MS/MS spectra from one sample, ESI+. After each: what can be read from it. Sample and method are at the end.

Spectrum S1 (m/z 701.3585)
401.2101 [100] (C20H34O6P+)
245.0945 [38] (C11H18O4P+)
241.0633 [23] (C11H14O4P+)
189.0317 [15] (C7H10O4P+)
Ion formula probably C35H59O10P2+. Retention time: 8.5 min.

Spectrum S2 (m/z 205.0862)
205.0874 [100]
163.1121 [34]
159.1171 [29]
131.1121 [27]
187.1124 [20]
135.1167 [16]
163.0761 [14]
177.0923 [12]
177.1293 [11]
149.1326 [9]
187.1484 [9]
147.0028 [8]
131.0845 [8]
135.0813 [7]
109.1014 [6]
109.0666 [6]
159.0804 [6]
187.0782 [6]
Ion formula probably C12H13O3+. This scan alone may not settle the call. Retention time: 9.2 min.

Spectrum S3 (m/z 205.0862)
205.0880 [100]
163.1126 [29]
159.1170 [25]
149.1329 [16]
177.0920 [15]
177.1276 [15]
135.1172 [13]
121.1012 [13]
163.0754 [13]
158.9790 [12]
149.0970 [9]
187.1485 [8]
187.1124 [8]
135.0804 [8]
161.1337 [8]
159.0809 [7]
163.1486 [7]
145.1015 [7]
Ion formula probably C12H13O3+. This scan alone may not settle the call. Retention time: 7.2 min.

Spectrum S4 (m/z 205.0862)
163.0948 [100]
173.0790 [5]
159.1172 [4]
Ion formula probably C12H13O3+. This scan alone may not settle the call. Some main peaks are unassigned, so the spectrum may be mixed. Retention time: 8.3 min.

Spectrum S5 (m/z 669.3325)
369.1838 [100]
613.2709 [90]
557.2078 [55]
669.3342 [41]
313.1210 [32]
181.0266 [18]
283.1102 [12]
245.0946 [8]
Precursor loses C4H8 to 613.2709. Formula candidates: C34H55O9P2+ (100% of fragment height). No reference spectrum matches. Retention time: 8.7 min.

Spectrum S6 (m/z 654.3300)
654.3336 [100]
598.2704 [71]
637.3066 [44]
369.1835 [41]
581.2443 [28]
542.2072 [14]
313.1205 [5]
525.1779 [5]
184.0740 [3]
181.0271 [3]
Formula candidates: C40H45N3NaO4+ (95% of fragment height). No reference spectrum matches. Retention time: 7.7 min.

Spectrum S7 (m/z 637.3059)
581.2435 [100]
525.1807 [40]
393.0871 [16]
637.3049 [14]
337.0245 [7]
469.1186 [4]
Precursor loses C4H8 to 581.2435. Formula candidates: C27H50NaO15+ (100% of fragment height). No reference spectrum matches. Retention time: 8.6 min.

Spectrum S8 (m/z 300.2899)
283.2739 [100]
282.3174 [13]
Composition C18H38NO2+; not identified further. Some main peaks are unassigned, so the spectrum may be mixed. Retention time: 8.9 min.

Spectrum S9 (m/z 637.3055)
581.2443 [100] (C29H43O8P2+)
525.1811 [39] (C25H35O8P2+)
393.0874 [16] (C15H23O8P2+)
637.3066 [13] (C33H51O8P2+ precursor)
337.0247 [7] (C11H15O8P2+)
469.1185 [5] (C21H27O8P2+)
Ion formula probably C33H51O8P2+. Another ion of the same compound would help confirm this. Retention time: 7.9 min.

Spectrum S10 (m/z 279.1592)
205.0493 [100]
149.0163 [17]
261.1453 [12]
Composition C16H23O4+; not identified further. This scan alone may not settle the call. Some main peaks are unassigned, so the spectrum may be mixed. Retention time: 7.7 min.

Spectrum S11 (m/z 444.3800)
342.3036 [100] (C23H38N2+•)
427.3303 [16]
426.2797 [10]
359.1947 [5]
399.6610 [5]
343.3419 [4]
Ion formula probably C24H50N3O4+. This scan alone may not settle the call. Retention time: 9.7 min.

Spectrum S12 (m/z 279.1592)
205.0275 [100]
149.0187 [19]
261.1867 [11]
Composition C16H23O4+; not identified further. This scan alone may not settle the call. Some main peaks are unassigned, so the spectrum may be mixed. Retention time: 8.5 min.

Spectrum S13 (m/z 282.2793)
282.2798 [100] (C18H36NO+ precursor)
247.2427 [31] (C18H31+)
265.2532 [28] (C18H33O+)
97.1012 [13] (C7H13+)
135.1172 [10] (C10H15+)
114.0915 [9] (C6H12NO+)
149.1328 [9] (C11H17+)
111.1170 [9] (C8H15+)
128.1073 [7] (C7H14NO+)
95.0855 [7] (C7H11+)
163.1486 [6]
109.1013 [6] (C8H13+)
121.1014 [6] (C9H13+)
100.0757 [5] (C5H10NO+)
142.1229 [5] (C8H16NO+)
125.0963 [5] (C8H13O+)
139.1121 [4] (C9H15O+)
156.1386 [4] (C9H18NO+)
A weak lead: FA 18:1 amide, C18H35NO, [M+H]+. Retention time: 9.5 min.

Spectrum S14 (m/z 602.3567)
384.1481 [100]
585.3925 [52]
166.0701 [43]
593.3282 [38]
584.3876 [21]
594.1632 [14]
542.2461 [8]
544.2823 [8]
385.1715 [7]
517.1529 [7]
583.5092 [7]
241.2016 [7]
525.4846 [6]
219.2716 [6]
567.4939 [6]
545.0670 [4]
Composition C34H49N3NaO5+; not identified further. This scan alone may not settle the call. Retention time: 9.2 min.

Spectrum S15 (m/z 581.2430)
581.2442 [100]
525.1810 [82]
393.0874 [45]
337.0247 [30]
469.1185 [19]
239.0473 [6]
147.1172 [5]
Precursor loses C4H8 to 525.1810. By mass alone: 147.1172 C11H15+. Formula candidates: C29H43O8P2+ (100% of fragment height). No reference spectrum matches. Retention time: 7.9 min.

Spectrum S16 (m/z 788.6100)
133.0862 [100] (C6H13O3+)
177.1125 [34] (C8H17O4+)
117.0911 [16] (C6H13O2+)
97.1012 [7] (C7H13+)
221.1387 [7] (C10H21O5+)
111.1169 [6] (C8H15+)
131.0706 [5] (C6H11O3+)
313.3112 [5] (C20H41O2+)
Tentatively CCCCCCCCCCCCCCCCOCCOCCOCCOCCOCCOCCOCCOCCOCCOCCOCCOCCO or a related isomer (C40H82O13, [M+NH4]+). Likely class: Organooxygen compounds. Retention time: 9.6 min.
Chance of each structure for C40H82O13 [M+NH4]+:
- CCCCCCCCCCCCCCCCOCCOCCOCCOCCOCCOCCOCCOCCOCCOCCOCCOCCO: 0.58
- CCCCCCCCC(CCCCCC)COCCOCCOCCOCCOCCOCCOCCOCCOCCOCCOCCOCCO: 0.04
- other: 0.38

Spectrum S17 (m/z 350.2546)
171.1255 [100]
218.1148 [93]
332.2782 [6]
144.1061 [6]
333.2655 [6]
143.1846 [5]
Formula candidates: C17H36NO6+ (57% of fragment height). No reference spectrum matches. Retention time: 7.7 min.

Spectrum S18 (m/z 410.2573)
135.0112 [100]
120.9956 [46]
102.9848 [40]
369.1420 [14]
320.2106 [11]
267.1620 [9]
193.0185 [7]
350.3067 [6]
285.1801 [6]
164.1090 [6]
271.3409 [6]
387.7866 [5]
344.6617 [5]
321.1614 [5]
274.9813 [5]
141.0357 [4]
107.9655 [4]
Formula candidates: C19H40NO6S+ (49% of fragment height). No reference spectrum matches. Retention time: 7.3 min.

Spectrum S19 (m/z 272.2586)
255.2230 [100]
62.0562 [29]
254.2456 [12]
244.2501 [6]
Ion formula probably C16H34NO2+. Some main peaks are unassigned, so the spectrum may be mixed. Retention time: 7.3 min.

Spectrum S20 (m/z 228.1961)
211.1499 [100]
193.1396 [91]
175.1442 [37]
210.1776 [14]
Ion formula probably C13H26NO2+. This scan alone may not settle the call. Some main peaks are unassigned, so the spectrum may be mixed. Retention time: 9.7 min.

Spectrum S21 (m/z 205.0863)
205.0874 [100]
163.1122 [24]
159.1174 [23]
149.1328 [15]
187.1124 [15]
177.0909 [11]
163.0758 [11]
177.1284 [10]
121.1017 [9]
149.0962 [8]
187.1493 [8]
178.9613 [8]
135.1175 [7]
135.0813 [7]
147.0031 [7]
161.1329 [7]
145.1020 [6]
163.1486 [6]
Ion formula probably C12H13O3+. This scan alone may not settle the call. Retention time: 8.7 min.

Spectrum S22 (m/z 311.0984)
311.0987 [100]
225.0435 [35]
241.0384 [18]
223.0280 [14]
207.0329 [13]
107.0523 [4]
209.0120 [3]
Likely siloxane background ion. Retention time: 8.3 min.

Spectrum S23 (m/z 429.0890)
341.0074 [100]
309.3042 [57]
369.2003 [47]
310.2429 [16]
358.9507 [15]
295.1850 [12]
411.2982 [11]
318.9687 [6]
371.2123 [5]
Likely siloxane background ion. This scan alone may not settle the call. Retention time: 9.4 min.

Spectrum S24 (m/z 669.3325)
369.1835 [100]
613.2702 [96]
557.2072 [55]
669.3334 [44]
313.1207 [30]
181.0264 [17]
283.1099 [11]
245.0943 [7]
Precursor loses C4H8 to 613.2702. Formula candidates: C34H55O9P2+ (100% of fragment height). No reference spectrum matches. Retention time: 8.2 min.

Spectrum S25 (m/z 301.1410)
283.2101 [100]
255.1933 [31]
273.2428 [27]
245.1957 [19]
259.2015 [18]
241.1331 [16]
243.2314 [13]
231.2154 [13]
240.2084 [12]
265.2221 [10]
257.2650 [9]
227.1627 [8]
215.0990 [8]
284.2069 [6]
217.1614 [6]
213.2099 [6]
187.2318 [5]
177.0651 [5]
Composition C16H22NaO4+; not identified further. Another ion of the same compound would help confirm this. Retention time: 7.4 min.

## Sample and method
Mass spectrometer: LTQ Velos ETD
Study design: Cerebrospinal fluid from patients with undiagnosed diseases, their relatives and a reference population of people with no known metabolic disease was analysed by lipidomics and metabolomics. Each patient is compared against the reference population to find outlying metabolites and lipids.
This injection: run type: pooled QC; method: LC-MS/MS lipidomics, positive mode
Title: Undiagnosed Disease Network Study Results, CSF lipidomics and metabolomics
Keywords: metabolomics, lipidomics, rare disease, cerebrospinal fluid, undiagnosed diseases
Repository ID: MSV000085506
